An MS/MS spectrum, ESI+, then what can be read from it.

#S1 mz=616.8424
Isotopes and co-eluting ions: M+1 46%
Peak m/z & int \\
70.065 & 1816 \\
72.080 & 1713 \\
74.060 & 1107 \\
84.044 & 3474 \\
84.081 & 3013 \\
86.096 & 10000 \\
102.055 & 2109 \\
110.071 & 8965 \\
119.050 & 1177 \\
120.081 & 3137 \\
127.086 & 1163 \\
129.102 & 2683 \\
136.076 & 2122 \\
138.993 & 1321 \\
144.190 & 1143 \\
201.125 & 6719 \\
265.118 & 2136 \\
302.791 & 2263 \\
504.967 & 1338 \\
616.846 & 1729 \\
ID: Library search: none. No formula scored well. By mass alone: 136.076 C8H10NO+, 129.102 C6H13N2O+, 120.081 C8H10N+, 110.071 C5H8N3+, 102.055 C4H8NO2+, 86.096 C5H12N+, 84.081 C5H10N+, 84.044 C4H6NO+, 74.060 C3H8NO+, 72.080 C4H10N+, 70.065 C4H8N+. Commonly read as 136.076 (tyrosine immonium), 120.081 (phenylalanine immonium), 110.071 (histidine immonium), though other structures fit. Eluted at 8.9 min. Energy setting: 32.

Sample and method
Organism or sample type: Homo sapiens
Mass spectrometer: Thermo Q Exactive HF-X Orbitrap
Birth outcome: Live birth
Clinical group: normal semen quality
Material: seminal plasma
Run details: seminal quality: NSQ; chromatography: Reversed phase; Acquity UPLC HSS T3 C18 (100 x 2.1mm, 1.8um)
Study: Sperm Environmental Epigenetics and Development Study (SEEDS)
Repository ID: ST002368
